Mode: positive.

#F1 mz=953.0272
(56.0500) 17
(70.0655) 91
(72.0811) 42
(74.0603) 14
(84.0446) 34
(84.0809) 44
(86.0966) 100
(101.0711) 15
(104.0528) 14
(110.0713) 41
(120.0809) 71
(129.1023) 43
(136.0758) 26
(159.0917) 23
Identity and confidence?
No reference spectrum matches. Formula: undetermined. Small ions: 159.0917 C10H11N2+, 136.0758 C8H10NO+, 129.1023 C6H13N2O+, 120.0809 C8H10N+, 110.0713 C5H8N3+, 101.0711 C4H9N2O+, 86.0966 C5H12N+, 84.0809 C5H10N+, 84.0446 C4H6NO+, 74.0603 C3H8NO+, 72.0811 C4H10N+, 70.0655 C4H8N+, 56.0500 C3H6N+. Commonly read as 159.0917 (tryptophan immonium), 136.0758 (tyrosine immonium), 120.0809 (phenylalanine immonium), though other structures fit. Observed at 4.5 min.

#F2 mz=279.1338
(70.0655) 7 C4H8N+
(72.0811) 3
(84.0809) 4
(86.0602) 16 C4H8NO+
(86.0966) 12 C5H12N+
(114.0551) 11 C5H8NO2+
(120.0809) 100 C8H10N+
(121.0843) 4
(124.0871) 3
(129.1021) 6 C6H13N2O+
(131.0493) 3
(149.0598) 3
(166.0864) 58 C9H12NO2+
(204.0437) 4
What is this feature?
Likely 2-(2-acetamidopropanoylamino)-3-phenylpropanoic acid, CC(=O)NC(C)C(=O)NC(Cc1ccccc1)C(=O)O or a close isomer (C14H18N2O4, [M+H]+). Class: Carboxylic acids and derivatives. Confidence 0.73. Observed at 2.6 min.
Ranked candidates for C14H18N2O4 [M+H]+: 73% 2-(2-acetamidopropanoylamino)-3-phenylpropanoic acid, CC(=O)NC(C)C(=O)NC(Cc1ccccc1)C(=O)O; 27% other

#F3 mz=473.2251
(70.0655) 100 C4H8N+
(72.0812) 24 C4H10N+
(84.0445) 10 C4H6NO+
(84.0809) 23 C5H10N+
(86.0965) 56 C5H12N+
(116.0710) 9 C5H10NO2+
(129.1022) 36 C6H13N2O+
(137.0460) 28 C5H5N4O+
(147.1125) 7 C6H15N2O2+
(185.0924) 10 C8H13N2O3+
(187.1073) 8 C8H15N2O3+
(199.1081) 9 C9H15N2O3+
(215.1389) 24 C10H19N2O3+
(345.1316) 75 C17H19N3O5+•
Best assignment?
Likely formula C20H32N4O9 ([M+H]+, ion C20H33N4O9+). A better scan would help confirm this. Confidence 0.88. Observed at 0.8 min.
Ranked candidates for C20H32N4O9 [M+H]+: 10% CC(C)C(NC(=O)C(CCC(=O)O)NC(=O)C(CCC(=O)O)NC(=O)C1CCCN1)C(=O)O (in silico); 90% other

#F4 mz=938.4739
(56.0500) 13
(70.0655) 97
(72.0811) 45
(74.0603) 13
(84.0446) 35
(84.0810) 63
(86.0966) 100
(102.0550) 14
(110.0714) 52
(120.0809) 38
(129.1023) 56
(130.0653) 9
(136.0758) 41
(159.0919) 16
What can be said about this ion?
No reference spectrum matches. Formula: undetermined. Small ions: 159.0919 C10H11N2+, 136.0758 C8H10NO+, 130.0653 C9H8N+, 129.1023 C6H13N2O+, 120.0809 C8H10N+, 110.0714 C5H8N3+, 102.0550 C4H8NO2+, 86.0966 C5H12N+, 84.0810 C5H10N+, 84.0446 C4H6NO+, 74.0603 C3H8NO+, 72.0811 C4H10N+, 70.0655 C4H8N+, 56.0500 C3H6N+. Commonly read as 159.0919 (tryptophan immonium), 136.0758 (tyrosine immonium), 120.0809 (phenylalanine immonium), though other structures fit. Observed at 4.5 min.

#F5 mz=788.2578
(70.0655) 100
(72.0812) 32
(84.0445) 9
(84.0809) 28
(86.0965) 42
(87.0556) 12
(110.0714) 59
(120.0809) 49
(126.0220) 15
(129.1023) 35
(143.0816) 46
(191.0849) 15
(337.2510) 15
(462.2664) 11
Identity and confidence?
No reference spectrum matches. Formula: undetermined. Small ions: 143.0816 C6H11N2O2+, 129.1023 C6H13N2O+, 120.0809 C8H10N+, 110.0714 C5H8N3+, 87.0556 C3H7N2O+, 86.0965 C5H12N+, 84.0809 C5H10N+, 84.0445 C4H6NO+, 72.0812 C4H10N+, 70.0655 C4H8N+. Commonly read as 120.0809 (phenylalanine immonium), 110.0714 (histidine immonium), 86.0965 (leucine or isoleucine immonium), though other structures fit. Observed at 4.1 min.

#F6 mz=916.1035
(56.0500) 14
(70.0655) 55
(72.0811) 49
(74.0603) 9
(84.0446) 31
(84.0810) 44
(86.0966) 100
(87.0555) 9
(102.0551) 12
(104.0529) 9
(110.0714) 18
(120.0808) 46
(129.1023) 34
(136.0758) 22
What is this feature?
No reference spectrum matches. Formula: undetermined. Small ions: 136.0758 C8H10NO+, 129.1023 C6H13N2O+, 120.0808 C8H10N+, 110.0714 C5H8N3+, 102.0551 C4H8NO2+, 87.0555 C3H7N2O+, 86.0966 C5H12N+, 84.0810 C5H10N+, 84.0446 C4H6NO+, 74.0603 C3H8NO+, 72.0811 C4H10N+, 70.0655 C4H8N+, 56.0500 C3H6N+. Commonly read as 136.0758 (tyrosine immonium), 120.0808 (phenylalanine immonium), 110.0714 (histidine immonium), though other structures fit. Observed at 5.1 min.

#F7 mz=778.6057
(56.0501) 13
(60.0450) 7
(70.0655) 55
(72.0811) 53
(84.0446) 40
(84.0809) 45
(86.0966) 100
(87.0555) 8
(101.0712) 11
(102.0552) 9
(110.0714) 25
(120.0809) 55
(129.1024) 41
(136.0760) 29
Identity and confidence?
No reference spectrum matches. Formula: undetermined. Small ions: 136.0760 C8H10NO+, 129.1024 C6H13N2O+, 120.0809 C8H10N+, 110.0714 C5H8N3+, 102.0552 C4H8NO2+, 101.0712 C4H9N2O+, 87.0555 C3H7N2O+, 86.0966 C5H12N+, 84.0809 C5H10N+, 84.0446 C4H6NO+, 72.0811 C4H10N+, 70.0655 C4H8N+, 60.0450 C2H6NO+, 56.0501 C3H6N+. Commonly read as 136.0760 (tyrosine immonium), 120.0809 (phenylalanine immonium), 110.0714 (histidine immonium), though other structures fit. Observed at 5.1 min.

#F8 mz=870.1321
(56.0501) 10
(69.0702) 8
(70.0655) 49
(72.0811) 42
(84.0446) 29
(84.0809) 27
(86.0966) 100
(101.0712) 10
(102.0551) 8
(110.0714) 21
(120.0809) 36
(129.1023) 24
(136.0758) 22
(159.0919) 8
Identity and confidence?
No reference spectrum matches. Formula: undetermined. Small ions: 159.0919 C10H11N2+, 136.0758 C8H10NO+, 129.1023 C6H13N2O+, 120.0809 C8H10N+, 110.0714 C5H8N3+, 102.0551 C4H8NO2+, 101.0712 C4H9N2O+, 86.0966 C5H12N+, 84.0809 C5H10N+, 84.0446 C4H6NO+, 72.0811 C4H10N+, 70.0655 C4H8N+, 69.0702 C5H9+, 56.0501 C3H6N+. Commonly read as 136.0758 (tyrosine immonium), 120.0809 (phenylalanine immonium), 110.0714 (histidine immonium), though other structures fit. Observed at 4.9 min.

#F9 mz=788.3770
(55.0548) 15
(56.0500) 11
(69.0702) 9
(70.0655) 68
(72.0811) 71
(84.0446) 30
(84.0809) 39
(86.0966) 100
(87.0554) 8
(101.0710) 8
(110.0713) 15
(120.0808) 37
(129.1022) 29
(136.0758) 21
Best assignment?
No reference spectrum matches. Formula: undetermined. Small ions: 136.0758 C8H10NO+, 129.1022 C6H13N2O+, 120.0808 C8H10N+, 110.0713 C5H8N3+, 101.0710 C4H9N2O+, 87.0554 C3H7N2O+, 86.0966 C5H12N+, 84.0809 C5H10N+, 84.0446 C4H6NO+, 72.0811 C4H10N+, 70.0655 C4H8N+, 69.0702 C5H9+, 56.0500 C3H6N+, 55.0548 C4H7+. Commonly read as 136.0758 (tyrosine immonium), 120.0808 (phenylalanine immonium), 110.0713 (histidine immonium), though other structures fit. Observed at 4.6 min.

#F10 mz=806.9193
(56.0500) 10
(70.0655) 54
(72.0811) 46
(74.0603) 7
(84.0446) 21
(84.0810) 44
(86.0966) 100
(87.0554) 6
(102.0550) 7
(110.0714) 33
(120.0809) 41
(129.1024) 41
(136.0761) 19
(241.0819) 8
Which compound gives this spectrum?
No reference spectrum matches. Formula: undetermined. Small ions: 136.0761 C8H10NO+, 129.1024 C6H13N2O+, 120.0809 C8H10N+, 110.0714 C5H8N3+, 102.0550 C4H8NO2+, 87.0554 C3H7N2O+, 86.0966 C5H12N+, 84.0810 C5H10N+, 84.0446 C4H6NO+, 74.0603 C3H8NO+, 72.0811 C4H10N+, 70.0655 C4H8N+, 56.0500 C3H6N+. Commonly read as 136.0761 (tyrosine immonium), 120.0809 (phenylalanine immonium), 110.0714 (histidine immonium), though other structures fit. Observed at 4.4 min.

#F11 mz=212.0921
(56.9655) 3
(70.0653) 12 C4H8N+
(84.0812) 4
(85.9562) 3
(86.0968) 13
(88.0758) 5 C4H10NO+
(131.9732) 3
(166.0865) 100 C9H12NO2+ (CH2O2 lost)
(167.0890) 6
(170.9140) 5
(188.9250) 25
(193.9301) 32
(194.1186) 5
(212.0921) 15 precursor
Best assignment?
Best ion formula, uncertain: C10H14NO4+. Confidence 0.76. Observed at 1.2 min.

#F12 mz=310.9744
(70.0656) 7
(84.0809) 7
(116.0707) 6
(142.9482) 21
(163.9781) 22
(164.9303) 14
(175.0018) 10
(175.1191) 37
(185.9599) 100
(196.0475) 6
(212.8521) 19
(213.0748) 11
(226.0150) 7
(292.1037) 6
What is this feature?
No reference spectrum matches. Formula: undetermined. Small ions: 84.0809 C5H10N+, 70.0656 C4H8N+. Observed at 0.3 min.

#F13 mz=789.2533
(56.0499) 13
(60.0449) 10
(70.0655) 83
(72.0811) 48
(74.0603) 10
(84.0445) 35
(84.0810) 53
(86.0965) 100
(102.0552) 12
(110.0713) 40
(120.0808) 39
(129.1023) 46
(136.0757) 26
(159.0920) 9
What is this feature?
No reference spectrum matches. Formula: undetermined. Small ions: 159.0920 C10H11N2+, 136.0757 C8H10NO+, 129.1023 C6H13N2O+, 120.0808 C8H10N+, 110.0713 C5H8N3+, 102.0552 C4H8NO2+, 86.0965 C5H12N+, 84.0810 C5H10N+, 84.0445 C4H6NO+, 74.0603 C3H8NO+, 72.0811 C4H10N+, 70.0655 C4H8N+, 60.0449 C2H6NO+, 56.0499 C3H6N+. Commonly read as 136.0757 (tyrosine immonium), 120.0808 (phenylalanine immonium), 110.0713 (histidine immonium), though other structures fit. Observed at 4.5 min.

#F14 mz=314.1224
(70.0655) 85 C4H8N+
(84.0810) 34 C5H10N+
(86.0966) 29 C5H12N+
(97.0285) 22 C5H5O2+
(114.0552) 24 C5H8NO2+
(136.0620) 27
(136.0759) 45 C8H10NO+
(137.0459) 29
(152.0568) 55
(160.0758) 23 C10H10NO+
(165.0547) 43 C9H9O3+
(250.1077) 83 C13H16NO4+ (CH2O2 + H2O lost)
(278.1023) 83 C14H16NO5+ (2 H2O lost)
(296.1124) 100 C14H18NO6+ (H2O lost)
Identity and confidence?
Best ion formula, uncertain: C14H20NO7+. Confidence 0.54. Observed at 0.4 min.

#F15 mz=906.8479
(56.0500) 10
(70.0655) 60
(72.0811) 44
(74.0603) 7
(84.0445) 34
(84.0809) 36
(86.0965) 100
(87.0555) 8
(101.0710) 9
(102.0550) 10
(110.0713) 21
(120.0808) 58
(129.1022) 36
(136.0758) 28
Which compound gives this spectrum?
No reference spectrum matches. Formula: undetermined. Small ions: 136.0758 C8H10NO+, 129.1022 C6H13N2O+, 120.0808 C8H10N+, 110.0713 C5H8N3+, 102.0550 C4H8NO2+, 101.0710 C4H9N2O+, 87.0555 C3H7N2O+, 86.0965 C5H12N+, 84.0809 C5H10N+, 84.0445 C4H6NO+, 74.0603 C3H8NO+, 72.0811 C4H10N+, 70.0655 C4H8N+, 56.0500 C3H6N+. Commonly read as 136.0758 (tyrosine immonium), 120.0808 (phenylalanine immonium), 110.0713 (histidine immonium), though other structures fit. Observed at 5.1 min.

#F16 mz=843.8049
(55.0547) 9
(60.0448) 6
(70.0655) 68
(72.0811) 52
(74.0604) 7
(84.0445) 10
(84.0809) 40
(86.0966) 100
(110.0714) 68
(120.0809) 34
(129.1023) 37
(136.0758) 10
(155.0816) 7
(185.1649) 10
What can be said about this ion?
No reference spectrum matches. Formula: undetermined. Small ions: 155.0816 C7H11N2O2+, 136.0758 C8H10NO+, 129.1023 C6H13N2O+, 120.0809 C8H10N+, 110.0714 C5H8N3+, 86.0966 C5H12N+, 84.0809 C5H10N+, 84.0445 C4H6NO+, 74.0604 C3H8NO+, 72.0811 C4H10N+, 70.0655 C4H8N+, 60.0448 C2H6NO+, 55.0547 C4H7+. Commonly read as 120.0809 (phenylalanine immonium), 110.0714 (histidine immonium), 86.0966 (leucine or isoleucine immonium), though other structures fit. Observed at 4.4 min.

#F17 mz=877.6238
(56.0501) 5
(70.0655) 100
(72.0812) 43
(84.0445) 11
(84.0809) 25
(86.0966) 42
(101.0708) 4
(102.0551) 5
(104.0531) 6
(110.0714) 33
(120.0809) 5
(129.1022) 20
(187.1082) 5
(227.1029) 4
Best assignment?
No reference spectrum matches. Formula: undetermined. Small ions: 129.1022 C6H13N2O+, 120.0809 C8H10N+, 110.0714 C5H8N3+, 102.0551 C4H8NO2+, 86.0966 C5H12N+, 84.0809 C5H10N+, 84.0445 C4H6NO+, 72.0812 C4H10N+, 70.0655 C4H8N+, 56.0501 C3H6N+. Commonly read as 110.0714 (histidine immonium), 86.0966 (leucine or isoleucine immonium), 84.0809 (lysine or pipecolate immonium), though other structures fit. Observed at 3.4 min.

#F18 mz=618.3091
(60.0450) 9 C2H6NO+
(70.0655) 100 C4H8N+
(72.0811) 27 C4H10N+
(84.0447) 21 C4H6NO+
(84.0810) 24 C5H10N+
(86.0965) 31 C5H12N+
(127.0866) 9 C6H11N2O+
(129.1023) 39 C6H13N2O+
(133.0605) 29 C4H9N2O3+
(205.1195) 8
(227.0663) 10 C9H11N2O5+
(244.0930) 85 C9H14N3O5+
(315.1298) 72
(414.1962) 17
Best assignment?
Likely formula C25H43N7O11 ([M+H]+, ion C25H44N7O11+). Class: Carboxylic acids and derivatives. Confidence 0.87. Observed at 2.1 min.

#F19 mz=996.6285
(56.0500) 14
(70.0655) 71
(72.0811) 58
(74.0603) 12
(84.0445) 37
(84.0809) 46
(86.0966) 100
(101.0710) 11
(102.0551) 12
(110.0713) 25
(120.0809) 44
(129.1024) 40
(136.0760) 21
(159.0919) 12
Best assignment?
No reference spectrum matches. Formula: undetermined. Small ions: 159.0919 C10H11N2+, 136.0760 C8H10NO+, 129.1024 C6H13N2O+, 120.0809 C8H10N+, 110.0713 C5H8N3+, 102.0551 C4H8NO2+, 101.0710 C4H9N2O+, 86.0966 C5H12N+, 84.0809 C5H10N+, 84.0445 C4H6NO+, 74.0603 C3H8NO+, 72.0811 C4H10N+, 70.0655 C4H8N+, 56.0500 C3H6N+. Commonly read as 136.0760 (tyrosine immonium), 120.0809 (phenylalanine immonium), 110.0713 (histidine immonium), though other structures fit. Observed at 4.9 min.

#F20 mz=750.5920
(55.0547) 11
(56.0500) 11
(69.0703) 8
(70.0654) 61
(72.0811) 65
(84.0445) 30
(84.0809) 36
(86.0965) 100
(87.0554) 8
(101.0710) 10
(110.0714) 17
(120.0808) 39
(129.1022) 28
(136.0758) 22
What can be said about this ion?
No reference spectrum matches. Formula: undetermined. Small ions: 136.0758 C8H10NO+, 129.1022 C6H13N2O+, 120.0808 C8H10N+, 110.0714 C5H8N3+, 101.0710 C4H9N2O+, 87.0554 C3H7N2O+, 86.0965 C5H12N+, 84.0809 C5H10N+, 84.0445 C4H6NO+, 72.0811 C4H10N+, 70.0654 C4H8N+, 69.0703 C5H9+, 56.0500 C3H6N+, 55.0547 C4H7+. Commonly read as 136.0758 (tyrosine immonium), 120.0808 (phenylalanine immonium), 110.0714 (histidine immonium), though other structures fit. Observed at 4.6 min.

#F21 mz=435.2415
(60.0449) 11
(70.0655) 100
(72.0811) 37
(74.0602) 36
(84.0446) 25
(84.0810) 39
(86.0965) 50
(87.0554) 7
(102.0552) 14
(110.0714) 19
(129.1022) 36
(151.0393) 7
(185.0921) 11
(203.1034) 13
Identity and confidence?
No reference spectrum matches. Formula: undetermined. Small ions: 129.1022 C6H13N2O+, 110.0714 C5H8N3+, 102.0552 C4H8NO2+, 87.0554 C3H7N2O+, 86.0965 C5H12N+, 84.0810 C5H10N+, 84.0446 C4H6NO+, 74.0602 C3H8NO+, 72.0811 C4H10N+, 70.0655 C4H8N+, 60.0449 C2H6NO+. Commonly read as 110.0714 (histidine immonium), 86.0965 (leucine or isoleucine immonium), 84.0810 (lysine or pipecolate immonium), though other structures fit. Observed at 2.0 min.

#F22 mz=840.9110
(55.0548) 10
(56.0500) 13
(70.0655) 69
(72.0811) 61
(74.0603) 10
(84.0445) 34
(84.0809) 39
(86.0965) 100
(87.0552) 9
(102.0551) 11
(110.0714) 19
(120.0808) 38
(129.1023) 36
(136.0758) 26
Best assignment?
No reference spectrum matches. Formula: undetermined. Small ions: 136.0758 C8H10NO+, 129.1023 C6H13N2O+, 120.0808 C8H10N+, 110.0714 C5H8N3+, 102.0551 C4H8NO2+, 87.0552 C3H7N2O+, 86.0965 C5H12N+, 84.0809 C5H10N+, 84.0445 C4H6NO+, 74.0603 C3H8NO+, 72.0811 C4H10N+, 70.0655 C4H8N+, 56.0500 C3H6N+, 55.0548 C4H7+. Commonly read as 136.0758 (tyrosine immonium), 120.0808 (phenylalanine immonium), 110.0714 (histidine immonium), though other structures fit. Observed at 4.7 min.

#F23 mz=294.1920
(70.0656) 84 C4H8N+
(72.0811) 75 C4H10N+
(74.0606) 19 C3H8NO+
(84.0445) 34 C4H6NO+
(84.0809) 50 C5H10N+
(86.0966) 100 C5H12N+
(88.0396) 9 C3H6NO2+
(120.0814) 26 C8H10N+
(129.1023) 38
(130.0656) 28 C9H8N+
(130.0866) 18 C6H12NO2+
(136.0765) 9 C8H10NO+
(147.1128) 8
(175.1195) 17
Identity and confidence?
Best ion formula, uncertain: C13H28NO6+. This ion alone may not settle the call. Confidence 0.70. Observed at 0.8 min.

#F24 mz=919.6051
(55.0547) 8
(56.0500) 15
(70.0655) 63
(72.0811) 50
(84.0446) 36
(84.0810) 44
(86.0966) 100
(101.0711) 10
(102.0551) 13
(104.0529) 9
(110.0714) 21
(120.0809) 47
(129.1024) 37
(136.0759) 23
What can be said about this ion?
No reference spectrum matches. Formula: undetermined. Small ions: 136.0759 C8H10NO+, 129.1024 C6H13N2O+, 120.0809 C8H10N+, 110.0714 C5H8N3+, 102.0551 C4H8NO2+, 101.0711 C4H9N2O+, 86.0966 C5H12N+, 84.0810 C5H10N+, 84.0446 C4H6NO+, 72.0811 C4H10N+, 70.0655 C4H8N+, 56.0500 C3H6N+, 55.0547 C4H7+. Commonly read as 136.0759 (tyrosine immonium), 120.0809 (phenylalanine immonium), 110.0714 (histidine immonium), though other structures fit. Observed at 5.0 min.

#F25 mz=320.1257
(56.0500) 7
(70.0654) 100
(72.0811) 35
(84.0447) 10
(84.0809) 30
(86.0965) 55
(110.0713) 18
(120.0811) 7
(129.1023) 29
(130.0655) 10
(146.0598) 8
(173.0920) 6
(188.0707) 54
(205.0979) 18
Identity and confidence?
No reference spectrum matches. Formula: undetermined. Small ions: 173.0920 C7H13N2O3+, 130.0655 C9H8N+, 129.1023 C6H13N2O+, 120.0811 C8H10N+, 110.0713 C5H8N3+, 86.0965 C5H12N+, 84.0809 C5H10N+, 84.0447 C4H6NO+, 72.0811 C4H10N+, 70.0654 C4H8N+, 56.0500 C3H6N+. Commonly read as 110.0713 (histidine immonium), 86.0965 (leucine or isoleucine immonium), 84.0809 (lysine or pipecolate immonium), though other structures fit. Observed at 1.8 min.

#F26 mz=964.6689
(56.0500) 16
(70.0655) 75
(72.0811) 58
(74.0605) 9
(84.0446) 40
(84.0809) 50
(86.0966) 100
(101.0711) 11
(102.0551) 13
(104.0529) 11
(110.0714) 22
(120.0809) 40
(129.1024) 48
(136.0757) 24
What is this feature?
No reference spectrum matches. Formula: undetermined. Small ions: 136.0757 C8H10NO+, 129.1024 C6H13N2O+, 120.0809 C8H10N+, 110.0714 C5H8N3+, 102.0551 C4H8NO2+, 101.0711 C4H9N2O+, 86.0966 C5H12N+, 84.0809 C5H10N+, 84.0446 C4H6NO+, 74.0605 C3H8NO+, 72.0811 C4H10N+, 70.0655 C4H8N+, 56.0500 C3H6N+. Commonly read as 136.0757 (tyrosine immonium), 120.0809 (phenylalanine immonium), 110.0714 (histidine immonium), though other structures fit. Observed at 5.0 min.

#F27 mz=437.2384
(70.0655) 92 C4H8N+
(72.0812) 49 C4H10N+
(74.0604) 25 C3H8NO+
(84.0446) 18 C4H6NO+
(84.0811) 22 C5H10N+
(86.0966) 100 C5H12N+
(110.0716) 14 C5H8N3+
(120.0809) 57 C8H10N+
(129.1026) 23 C6H13N2O+
(136.0760) 11 C8H10NO+
(177.1025) 33 C10H13N2O+
(187.1447) 13 C9H19N2O2+
(215.1399) 19 C10H19N2O3+
(233.1503) 20 C10H21N2O4+
Identity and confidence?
Best ion formula, uncertain: C21H33N4O6+. This ion alone may not settle the call. Confidence 0.77. Observed at 3.2 min.

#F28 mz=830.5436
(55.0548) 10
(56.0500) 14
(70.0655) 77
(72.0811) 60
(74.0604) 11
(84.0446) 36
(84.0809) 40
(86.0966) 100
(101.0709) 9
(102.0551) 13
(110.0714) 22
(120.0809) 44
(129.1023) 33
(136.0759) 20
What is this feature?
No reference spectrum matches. Formula: undetermined. Small ions: 136.0759 C8H10NO+, 129.1023 C6H13N2O+, 120.0809 C8H10N+, 110.0714 C5H8N3+, 102.0551 C4H8NO2+, 101.0709 C4H9N2O+, 86.0966 C5H12N+, 84.0809 C5H10N+, 84.0446 C4H6NO+, 74.0604 C3H8NO+, 72.0811 C4H10N+, 70.0655 C4H8N+, 56.0500 C3H6N+, 55.0548 C4H7+. Commonly read as 136.0759 (tyrosine immonium), 120.0809 (phenylalanine immonium), 110.0714 (histidine immonium), though other structures fit. Observed at 4.9 min.

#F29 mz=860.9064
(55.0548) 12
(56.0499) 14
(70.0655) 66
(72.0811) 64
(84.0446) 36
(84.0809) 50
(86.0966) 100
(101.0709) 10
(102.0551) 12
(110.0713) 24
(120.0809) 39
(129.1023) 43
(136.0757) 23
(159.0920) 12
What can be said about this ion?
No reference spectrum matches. Formula: undetermined. Small ions: 159.0920 C10H11N2+, 136.0757 C8H10NO+, 129.1023 C6H13N2O+, 120.0809 C8H10N+, 110.0713 C5H8N3+, 102.0551 C4H8NO2+, 101.0709 C4H9N2O+, 86.0966 C5H12N+, 84.0809 C5H10N+, 84.0446 C4H6NO+, 72.0811 C4H10N+, 70.0655 C4H8N+, 56.0499 C3H6N+, 55.0548 C4H7+. Commonly read as 136.0757 (tyrosine immonium), 120.0809 (phenylalanine immonium), 110.0713 (histidine immonium), though other structures fit. Observed at 4.7 min.
